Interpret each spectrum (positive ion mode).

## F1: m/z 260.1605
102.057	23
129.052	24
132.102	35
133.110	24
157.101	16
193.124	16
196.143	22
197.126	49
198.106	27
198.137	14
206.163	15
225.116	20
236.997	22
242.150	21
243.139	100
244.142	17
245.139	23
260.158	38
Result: Composition C11H22N3O4+; not identified further. This ion alone may not settle the call. Some main peaks are unassigned, so the spectrum may be mixed. RT 0.9 min.

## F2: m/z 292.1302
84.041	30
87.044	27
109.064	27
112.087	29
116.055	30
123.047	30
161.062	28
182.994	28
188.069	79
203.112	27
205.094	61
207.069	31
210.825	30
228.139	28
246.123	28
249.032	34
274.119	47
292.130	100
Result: Precursor loses H2O to 274.119, CH2O2 to 246.123. By mass alone: 87.044 C4H7O2+. RT 2.0 min.

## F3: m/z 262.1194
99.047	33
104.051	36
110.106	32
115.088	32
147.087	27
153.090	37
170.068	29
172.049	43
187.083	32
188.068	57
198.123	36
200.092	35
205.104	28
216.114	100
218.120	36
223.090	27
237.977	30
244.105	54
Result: Precursor loses CH2O2 to 216.114. By mass alone: 115.088 C5H11N2O+. RT 2.1 min.

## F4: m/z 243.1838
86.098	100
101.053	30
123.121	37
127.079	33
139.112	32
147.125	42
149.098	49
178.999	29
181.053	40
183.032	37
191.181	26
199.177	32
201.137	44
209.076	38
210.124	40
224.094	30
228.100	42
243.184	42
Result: Precursor loses C3H6 to 201.137. By mass alone: 86.098 C5H12N+. Commonly read as 86.098 (leucine or isoleucine immonium), though other structures fit. RT 2.1 min.

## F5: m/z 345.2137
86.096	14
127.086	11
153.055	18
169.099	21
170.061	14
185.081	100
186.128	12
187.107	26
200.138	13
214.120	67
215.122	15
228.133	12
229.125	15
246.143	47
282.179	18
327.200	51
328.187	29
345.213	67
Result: Tentative composition C15H29N4O5+. Estimated probability 0.81. RT 2.4 min.
Peak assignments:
- 86.096 = C5H12N+
- 127.086 = C6H11N2O+
- 153.055 = C8H9O3+
- 170.061 = C11H8NO+
- 186.128 = C13H16N+
- 187.107 = C8H15N2O3+
- 200.138 = C9H18N3O2+
- 228.133 = C10H18N3O3+
- 246.143 = C10H20N3O4+
- 282.179 = C14H24N3O3+
- 327.200 = C15H27N4O4+
- 328.187 = C15H26N3O5+
- 345.213 = C15H29N4O5+ (precursor)
Chance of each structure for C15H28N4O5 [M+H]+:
- Val-Asn-Leu, CC(C)CC(NC(=O)C(CC(N)=O)NC(=O)C(N)C(C)C)C(=O)O 0.06
- Val-Asn-Ile, CCC(C)C(NC(=O)C(CC(N)=O)NC(=O)C(N)C(C)C)C(=O)O 0.04
- something else 0.90

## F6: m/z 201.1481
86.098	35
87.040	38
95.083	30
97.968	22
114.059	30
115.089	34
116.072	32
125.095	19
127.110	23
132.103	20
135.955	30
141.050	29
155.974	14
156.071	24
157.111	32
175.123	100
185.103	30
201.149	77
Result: No annotation. RT 2.4 min.

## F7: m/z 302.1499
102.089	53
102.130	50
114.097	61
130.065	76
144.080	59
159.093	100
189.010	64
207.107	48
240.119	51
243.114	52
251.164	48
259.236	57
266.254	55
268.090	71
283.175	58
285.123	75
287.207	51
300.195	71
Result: Tentative composition C16H20N3O3+. Some main peaks are unassigned, so the spectrum may be mixed. RT 2.6 min.

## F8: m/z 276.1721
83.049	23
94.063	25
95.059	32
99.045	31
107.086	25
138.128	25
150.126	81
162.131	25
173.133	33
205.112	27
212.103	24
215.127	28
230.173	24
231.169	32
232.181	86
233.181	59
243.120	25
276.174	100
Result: Precursor loses CO2 to 232.181. By mass alone: 173.133 C13H17+, 138.128 C9H16N+, 107.086 C8H11+, 99.045 C5H7O2+. RT 3.3 min.

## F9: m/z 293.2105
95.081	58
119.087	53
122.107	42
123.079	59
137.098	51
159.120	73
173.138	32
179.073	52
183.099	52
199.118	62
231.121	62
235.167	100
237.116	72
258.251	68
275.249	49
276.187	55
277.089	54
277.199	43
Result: Tentative composition C18H29O3+. The call may need more than this one scan. Some main peaks are unassigned, so the spectrum may be mixed. RT 3.6 min.

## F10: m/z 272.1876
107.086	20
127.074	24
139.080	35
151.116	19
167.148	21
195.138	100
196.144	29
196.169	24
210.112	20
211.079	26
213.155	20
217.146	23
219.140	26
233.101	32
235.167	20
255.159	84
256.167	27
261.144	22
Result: Tentative composition C14H26NO4+. This scan alone may not settle the call. Estimated probability 0.79. RT 4.6 min.
Peak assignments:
- 107.086 = C8H11+
- 127.074 = C7H11O2+
- 195.138 = C12H19O2+
- 196.169 = C12H22NO+
- 210.112 = C11H16NO3+
- 255.159 = C14H23O4+

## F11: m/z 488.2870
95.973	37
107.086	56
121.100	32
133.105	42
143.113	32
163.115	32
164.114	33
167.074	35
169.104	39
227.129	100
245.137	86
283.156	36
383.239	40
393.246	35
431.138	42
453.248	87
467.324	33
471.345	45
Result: Precursor loses H2O + NH3 to 453.248. By mass alone: 107.086 C8H11+. RT 4.9 min.

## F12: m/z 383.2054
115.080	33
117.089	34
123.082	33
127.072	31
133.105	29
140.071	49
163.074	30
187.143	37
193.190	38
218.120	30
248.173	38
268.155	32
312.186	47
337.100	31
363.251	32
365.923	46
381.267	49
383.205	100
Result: By mass alone: 123.082 C8H11O+. RT 5.0 min.

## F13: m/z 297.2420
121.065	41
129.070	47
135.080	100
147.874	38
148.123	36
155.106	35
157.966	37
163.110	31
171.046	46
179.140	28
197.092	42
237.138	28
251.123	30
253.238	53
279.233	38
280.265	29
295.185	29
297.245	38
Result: Composition C18H33O3+; not identified further. Some main peaks are unassigned, so the spectrum may be mixed. RT 5.4 min.

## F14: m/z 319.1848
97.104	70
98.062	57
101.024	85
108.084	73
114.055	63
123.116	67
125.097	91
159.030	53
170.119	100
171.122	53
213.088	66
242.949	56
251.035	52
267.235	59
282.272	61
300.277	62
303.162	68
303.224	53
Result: By mass alone: 101.024 C4H5O3+. RT 5.4 min.

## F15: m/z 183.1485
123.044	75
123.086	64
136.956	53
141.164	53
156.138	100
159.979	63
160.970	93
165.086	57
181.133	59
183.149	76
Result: Tentative composition C10H19N2O+. This scan alone may not settle the call. Some main peaks are unassigned, so the spectrum may be mixed. RT 5.9 min.

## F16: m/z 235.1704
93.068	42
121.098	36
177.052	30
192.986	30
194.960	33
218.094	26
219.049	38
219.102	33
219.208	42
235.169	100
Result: Tentative composition C15H23O2+. This scan alone may not settle the call. Some main peaks are unassigned, so the spectrum may be mixed. RT 6.1 min.

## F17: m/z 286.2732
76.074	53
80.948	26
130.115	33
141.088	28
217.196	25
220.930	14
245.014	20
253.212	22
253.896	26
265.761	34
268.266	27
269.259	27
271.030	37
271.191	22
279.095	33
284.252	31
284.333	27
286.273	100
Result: Tentative composition C17H36NO2+. Some main peaks are unassigned, so the spectrum may be mixed. RT 6.5 min.

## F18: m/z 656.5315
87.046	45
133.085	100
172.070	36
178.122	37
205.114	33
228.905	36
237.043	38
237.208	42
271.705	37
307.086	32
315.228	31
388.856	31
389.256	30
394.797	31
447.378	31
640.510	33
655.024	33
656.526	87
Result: Tentative composition C34H74NO10+. This scan alone may not settle the call. RT 8.2 min.

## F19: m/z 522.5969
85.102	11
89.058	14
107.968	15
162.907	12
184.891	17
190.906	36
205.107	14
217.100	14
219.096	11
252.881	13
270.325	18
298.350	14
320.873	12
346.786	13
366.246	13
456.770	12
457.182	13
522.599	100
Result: By mass alone: 89.058 C4H9O2+, 85.102 C6H13+. Commonly read as 89.058 (polyethylene glycol unit), though other structures fit. RT 9.3 min.

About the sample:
Sample origin: Homo sapiens
Acquired on: maXis
Treatment: personal products resumed
Clinical group: healthy
Material: skin swab, Foot
Time: week 9
Method: C18 positive ESI, maXis Q-TOF
Project: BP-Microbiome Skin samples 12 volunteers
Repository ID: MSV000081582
